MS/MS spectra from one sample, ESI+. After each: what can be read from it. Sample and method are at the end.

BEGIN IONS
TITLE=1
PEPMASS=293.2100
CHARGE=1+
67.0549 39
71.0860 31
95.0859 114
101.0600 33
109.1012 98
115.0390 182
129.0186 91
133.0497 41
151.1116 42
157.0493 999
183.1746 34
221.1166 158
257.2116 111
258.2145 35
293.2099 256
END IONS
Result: Ion formula C18H29O3+; adduct and structure open. This scan alone may not settle the call. Some main peaks are unassigned, so the spectrum may be mixed. Elutes at 9.6 min.

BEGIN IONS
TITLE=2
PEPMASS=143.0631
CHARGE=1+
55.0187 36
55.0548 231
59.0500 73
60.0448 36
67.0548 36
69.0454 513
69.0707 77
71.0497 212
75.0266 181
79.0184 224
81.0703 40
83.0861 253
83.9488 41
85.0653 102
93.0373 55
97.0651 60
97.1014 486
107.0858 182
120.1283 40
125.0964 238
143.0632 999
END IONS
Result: Best ion formula, uncertain: C6H11N2S+. The call may need more than this one scan. Elutes at 9.7 min.

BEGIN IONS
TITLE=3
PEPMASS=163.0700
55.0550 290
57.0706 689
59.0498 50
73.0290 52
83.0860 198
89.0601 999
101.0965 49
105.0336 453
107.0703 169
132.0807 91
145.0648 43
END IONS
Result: Small ions: 107.0703 C4H11O3+, 89.0601 C4H9O2+, 73.0290 C3H5O2+. Often a marker: 89.0601 (polyethylene glycol unit); isomers are possible. Elutes at 9.5 min.

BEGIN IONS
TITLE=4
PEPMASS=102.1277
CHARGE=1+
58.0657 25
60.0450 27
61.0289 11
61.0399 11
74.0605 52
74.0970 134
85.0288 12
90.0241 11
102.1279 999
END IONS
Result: Likely Triethylamine, CCN(CC)CC (C6H15N, [M+H]+). Elutes at 9.6 min.
Structure candidates for C6H15N [M+H]+, most likely first: 0.80 Triethylamine, CCN(CC)CC | 0.20 none of these
Annotated peaks: 102.1279 C6H16N+ precursor | 74.0970 C4H12N+ (C2H4 lost) | 58.0657 C3H8N+ (C3H8 lost)

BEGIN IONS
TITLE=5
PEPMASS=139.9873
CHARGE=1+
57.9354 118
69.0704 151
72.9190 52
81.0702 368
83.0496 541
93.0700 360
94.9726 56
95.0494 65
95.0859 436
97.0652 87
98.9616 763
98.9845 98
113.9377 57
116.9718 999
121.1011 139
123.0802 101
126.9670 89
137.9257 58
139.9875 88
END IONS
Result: Not annotated. Elutes at 9.6 min.

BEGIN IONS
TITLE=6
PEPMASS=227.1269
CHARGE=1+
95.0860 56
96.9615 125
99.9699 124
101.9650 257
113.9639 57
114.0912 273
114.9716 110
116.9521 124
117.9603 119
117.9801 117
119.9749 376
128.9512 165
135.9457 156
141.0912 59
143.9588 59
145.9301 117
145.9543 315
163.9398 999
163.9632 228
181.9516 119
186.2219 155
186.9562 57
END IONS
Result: Ion formula C12H19O4+; adduct and structure open. This scan alone may not settle the call. Some main peaks are unassigned, so the spectrum may be mixed. Elutes at 9.6 min.

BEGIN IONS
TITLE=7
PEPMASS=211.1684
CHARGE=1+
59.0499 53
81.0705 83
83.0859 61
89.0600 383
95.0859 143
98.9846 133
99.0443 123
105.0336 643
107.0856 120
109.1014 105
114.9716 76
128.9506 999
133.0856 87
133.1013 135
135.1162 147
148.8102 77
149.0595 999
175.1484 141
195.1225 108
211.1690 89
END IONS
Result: Likely formula C13H22O2 ([M+H]+, ion C13H23O2+). Some main peaks are unassigned, so the spectrum may be mixed. Elutes at 9.5 min.

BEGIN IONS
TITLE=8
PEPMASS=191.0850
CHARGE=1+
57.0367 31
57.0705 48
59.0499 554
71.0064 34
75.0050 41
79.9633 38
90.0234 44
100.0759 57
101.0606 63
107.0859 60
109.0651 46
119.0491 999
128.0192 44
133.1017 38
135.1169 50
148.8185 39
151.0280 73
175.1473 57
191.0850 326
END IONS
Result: Small ions: 100.0759 C5H10NO+, 59.0499 C3H7O+. Elutes at 9.7 min.

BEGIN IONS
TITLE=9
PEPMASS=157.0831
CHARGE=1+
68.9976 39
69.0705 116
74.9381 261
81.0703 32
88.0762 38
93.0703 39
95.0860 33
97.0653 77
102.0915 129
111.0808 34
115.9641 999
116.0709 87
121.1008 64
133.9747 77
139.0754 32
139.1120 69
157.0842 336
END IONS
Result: Ion formula C6H14NaO3+; adduct and structure open. This ion alone may not settle the call. Some main peaks are unassigned, so the spectrum may be mixed. Elutes at 9.7 min.

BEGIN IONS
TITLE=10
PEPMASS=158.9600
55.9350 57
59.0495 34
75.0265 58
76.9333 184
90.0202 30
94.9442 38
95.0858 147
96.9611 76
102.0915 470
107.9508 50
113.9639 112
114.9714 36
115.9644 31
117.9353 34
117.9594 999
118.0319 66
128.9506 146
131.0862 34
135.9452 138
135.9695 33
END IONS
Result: Likely inorganic or metal-containing ion. Elutes at 9.6 min.

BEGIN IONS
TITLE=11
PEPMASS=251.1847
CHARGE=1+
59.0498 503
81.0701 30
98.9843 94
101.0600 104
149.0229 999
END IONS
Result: Small ions: 59.0498 C3H7O+. Elutes at 9.6 min.

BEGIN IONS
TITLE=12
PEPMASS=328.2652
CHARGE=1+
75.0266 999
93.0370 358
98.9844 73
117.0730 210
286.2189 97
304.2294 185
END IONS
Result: Formula candidates: C19H38NOS+ (67% of fragment height). Elutes at 9.7 min.

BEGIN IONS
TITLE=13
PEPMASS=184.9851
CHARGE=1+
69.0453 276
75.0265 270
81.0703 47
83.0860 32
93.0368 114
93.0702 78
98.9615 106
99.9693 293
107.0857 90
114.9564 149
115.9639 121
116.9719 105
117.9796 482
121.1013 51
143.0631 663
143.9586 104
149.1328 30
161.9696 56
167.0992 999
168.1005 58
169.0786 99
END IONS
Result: Unknown. Elutes at 9.7 min.

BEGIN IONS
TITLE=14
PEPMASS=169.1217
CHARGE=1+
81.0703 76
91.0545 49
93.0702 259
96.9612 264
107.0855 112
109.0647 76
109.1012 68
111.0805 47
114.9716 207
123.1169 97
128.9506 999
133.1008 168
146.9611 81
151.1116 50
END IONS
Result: Likely formula C10H16O2 ([M+H]+, ion C10H17O2+). Some main peaks are unassigned, so the spectrum may be mixed. Elutes at 9.5 min.

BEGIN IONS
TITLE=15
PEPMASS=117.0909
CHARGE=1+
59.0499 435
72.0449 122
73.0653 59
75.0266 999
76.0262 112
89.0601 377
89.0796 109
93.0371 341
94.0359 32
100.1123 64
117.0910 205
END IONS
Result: Ion formula C6H13O2+; adduct and structure open. May be an in-source fragment. Some main peaks are unassigned, so the spectrum may be mixed. Elutes at 9.7 min.

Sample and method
The study covers: Bacteria, Fungi
Instrument: Q Exactive Plus
Study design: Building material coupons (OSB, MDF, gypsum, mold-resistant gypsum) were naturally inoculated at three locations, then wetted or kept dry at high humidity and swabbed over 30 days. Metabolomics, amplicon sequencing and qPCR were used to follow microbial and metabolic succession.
Material: building material coupon swab
Setting: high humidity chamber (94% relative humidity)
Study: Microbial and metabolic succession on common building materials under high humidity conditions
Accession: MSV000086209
